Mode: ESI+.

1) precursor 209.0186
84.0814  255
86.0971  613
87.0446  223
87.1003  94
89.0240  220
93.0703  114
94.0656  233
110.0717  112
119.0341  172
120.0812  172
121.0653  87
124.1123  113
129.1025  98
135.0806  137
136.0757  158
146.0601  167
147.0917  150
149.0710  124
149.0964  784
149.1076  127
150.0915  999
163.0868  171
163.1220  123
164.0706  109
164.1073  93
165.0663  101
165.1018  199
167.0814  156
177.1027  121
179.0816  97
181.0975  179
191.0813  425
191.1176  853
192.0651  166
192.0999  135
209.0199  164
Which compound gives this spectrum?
By mass alone: 89.0240 C3H5O3+. Retention time: 37 s.

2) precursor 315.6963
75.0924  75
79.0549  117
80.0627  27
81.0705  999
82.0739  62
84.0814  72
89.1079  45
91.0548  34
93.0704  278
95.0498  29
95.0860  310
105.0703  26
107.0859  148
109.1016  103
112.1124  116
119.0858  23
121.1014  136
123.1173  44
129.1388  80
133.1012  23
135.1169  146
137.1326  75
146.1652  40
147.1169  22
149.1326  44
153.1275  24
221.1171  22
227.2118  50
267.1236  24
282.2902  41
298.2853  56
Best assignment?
By mass alone: 112.1124 C7H14N+, 109.1016 C8H13+, 107.0859 C8H11+, 95.0860 C7H11+, 93.0704 C7H9+, 84.0814 C5H10N+, 81.0705 C6H9+, 79.0549 C6H7+. Retention time: 445 s.

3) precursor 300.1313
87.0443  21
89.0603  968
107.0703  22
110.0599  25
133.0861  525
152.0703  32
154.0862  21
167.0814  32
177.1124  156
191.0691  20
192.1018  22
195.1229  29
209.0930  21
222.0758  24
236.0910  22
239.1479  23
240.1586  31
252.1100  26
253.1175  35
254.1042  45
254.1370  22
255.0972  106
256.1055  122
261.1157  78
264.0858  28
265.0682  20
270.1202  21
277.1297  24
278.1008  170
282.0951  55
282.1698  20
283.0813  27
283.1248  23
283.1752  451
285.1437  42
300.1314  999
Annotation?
By mass alone: 133.0861 C6H13O3+, 89.0603 C4H9O2+. Retention time: 82 s.

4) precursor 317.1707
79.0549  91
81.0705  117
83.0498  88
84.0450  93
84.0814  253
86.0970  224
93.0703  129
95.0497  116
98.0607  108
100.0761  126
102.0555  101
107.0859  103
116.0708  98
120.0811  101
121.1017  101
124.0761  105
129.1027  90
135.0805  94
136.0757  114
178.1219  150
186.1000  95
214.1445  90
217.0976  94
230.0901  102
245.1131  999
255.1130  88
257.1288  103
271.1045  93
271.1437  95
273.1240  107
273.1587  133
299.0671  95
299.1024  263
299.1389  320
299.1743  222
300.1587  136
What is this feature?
Tentative composition C14H25N2O6+. Likely class: Carboxylic acids and derivatives. A better scan would help confirm this. Retention time: 39 s.
Peak assignments: m/z 79.0549 C6H7+; m/z 81.0705 C6H9+; m/z 83.0498 C5H7O+; m/z 84.0450 C4H6NO+; m/z 84.0814 C5H10N+; m/z 86.0970 C5H12N+; m/z 93.0703 C7H9+; m/z 95.0497 C6H7O+; m/z 98.0607 C5H8NO+; m/z 100.0761 C5H10NO+; m/z 102.0555 C4H8NO2+; m/z 107.0859 C8H11+; m/z 116.0708 C5H10NO2+; m/z 120.0811 C8H10N+ (loss of C6H15NO6); m/z 121.1017 C9H13+ (loss of C5H12N2O6); m/z 124.0761 C7H10NO+ (loss of C7H15NO5); m/z 129.1027 C6H13N2O+ (loss of C8H12O5); m/z 135.0805 C9H11O+ (loss of C5H14N2O5); m/z 136.0757 C8H10NO+ (loss of C6H15NO5); m/z 214.1445 C11H20NO3+ (loss of C3H5NO3); m/z 217.0976 C12H13N2O2+ (loss of C2H12O4); m/z 230.0901 C9H14N2O5+•; m/z 245.1131 C10H17N2O5+ (loss of C4H8O)

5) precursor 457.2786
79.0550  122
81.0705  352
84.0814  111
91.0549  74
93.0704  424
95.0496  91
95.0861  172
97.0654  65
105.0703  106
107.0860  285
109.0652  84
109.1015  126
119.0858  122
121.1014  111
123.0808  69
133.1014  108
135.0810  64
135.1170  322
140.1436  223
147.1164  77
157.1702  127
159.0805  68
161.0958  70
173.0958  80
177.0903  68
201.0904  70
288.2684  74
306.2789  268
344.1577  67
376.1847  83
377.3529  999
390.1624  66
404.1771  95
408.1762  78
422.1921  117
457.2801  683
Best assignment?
By mass alone: 159.0805 C11H11O+, 157.1702 C9H21N2+, 140.1436 C9H18N+, 135.1170 C10H15+, 135.0810 C9H11O+, 133.1014 C10H13+, 123.0808 C8H11O+, 121.1014 C9H13+, 119.0858 C9H11+, 109.1015 C8H13+, 109.0652 C7H9O+, 107.0860 C8H11+, 105.0703 C8H9+, 97.0654 C6H9O+, 95.0861 C7H11+, 95.0496 C6H7O+, 93.0704 C7H9+, 91.0549 C7H7+, 84.0814 C5H10N+, 81.0705 C6H9+. Retention time: 402 s.

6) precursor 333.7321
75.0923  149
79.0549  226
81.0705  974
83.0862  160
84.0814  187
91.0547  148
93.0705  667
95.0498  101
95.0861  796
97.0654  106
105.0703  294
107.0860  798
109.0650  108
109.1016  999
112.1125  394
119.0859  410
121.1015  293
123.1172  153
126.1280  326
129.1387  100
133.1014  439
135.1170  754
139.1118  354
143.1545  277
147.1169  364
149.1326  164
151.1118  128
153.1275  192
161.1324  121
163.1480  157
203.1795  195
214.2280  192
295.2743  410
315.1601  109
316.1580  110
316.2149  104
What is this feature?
By mass alone: 133.1014 C10H13+, 129.1387 C7H17N2+, 126.1280 C8H16N+, 123.1172 C9H15+, 121.1015 C9H13+, 119.0859 C9H11+, 112.1125 C7H14N+, 109.1016 C8H13+, 109.0650 C7H9O+, 107.0860 C8H11+, 105.0703 C8H9+, 97.0654 C6H9O+, 95.0861 C7H11+, 95.0498 C6H7O+, 93.0705 C7H9+, 91.0547 C7H7+, 84.0814 C5H10N+, 83.0862 C6H11+, 81.0705 C6H9+, 79.0549 C6H7+, 75.0923 C3H11N2+. Retention time: 405 s.

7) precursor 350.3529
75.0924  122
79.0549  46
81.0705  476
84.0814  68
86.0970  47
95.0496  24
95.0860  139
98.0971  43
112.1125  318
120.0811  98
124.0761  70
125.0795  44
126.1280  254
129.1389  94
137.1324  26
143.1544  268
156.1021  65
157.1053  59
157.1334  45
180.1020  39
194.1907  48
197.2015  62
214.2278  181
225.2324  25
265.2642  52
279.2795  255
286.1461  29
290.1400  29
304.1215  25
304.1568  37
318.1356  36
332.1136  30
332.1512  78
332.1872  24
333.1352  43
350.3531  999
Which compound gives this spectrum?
[M+H]+ of C22H43N3; a weak lead is CC(C)=CCCC(C)=CCCC(C)=CCNCCCNCCCCN or something close to it. Likely class: Organonitrogen compounds. Retention time: 289 s.
Peak assignments: m/z 75.0924 C3H11N2+; m/z 79.0549 C6H7+; m/z 81.0705 C6H9+; m/z 84.0814 C5H10N+; m/z 86.0970 C5H12N+; m/z 95.0860 C7H11+; m/z 98.0971 C6H12N+; m/z 112.1125 C7H14N+; m/z 120.0811 C8H10N+; m/z 126.1280 C8H16N+; m/z 129.1389 C7H17N2+; m/z 137.1324 C10H17+; m/z 143.1544 C8H19N2+; m/z 194.1907 C13H24N+ (loss of C9H20N2); m/z 197.2015 C12H25N2+ (loss of C10H19N); m/z 214.2278 C12H28N3+ (loss of C10H16); m/z 225.2324 C14H29N2+ (loss of C8H15N); m/z 265.2642 C17H33N2+ (loss of C5H11N); m/z 279.2795 C18H35N2+ (loss of C4H9N); m/z 350.3531 C22H44N3+ precursor

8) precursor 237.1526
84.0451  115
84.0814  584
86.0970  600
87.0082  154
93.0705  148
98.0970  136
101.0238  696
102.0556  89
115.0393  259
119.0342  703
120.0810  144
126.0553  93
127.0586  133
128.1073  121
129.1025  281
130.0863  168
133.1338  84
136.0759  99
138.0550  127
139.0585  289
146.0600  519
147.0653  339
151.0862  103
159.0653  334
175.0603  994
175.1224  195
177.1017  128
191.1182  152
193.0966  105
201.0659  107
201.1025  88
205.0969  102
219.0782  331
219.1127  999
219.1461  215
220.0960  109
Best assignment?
Unknown. Retention time: 37 s.

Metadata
Source given for the study: environmental samples
Acquired on: Q Exactive
Preparation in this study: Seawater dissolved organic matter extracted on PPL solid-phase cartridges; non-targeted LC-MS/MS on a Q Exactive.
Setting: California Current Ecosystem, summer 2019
Extract: PPL solid-phase extraction
Material: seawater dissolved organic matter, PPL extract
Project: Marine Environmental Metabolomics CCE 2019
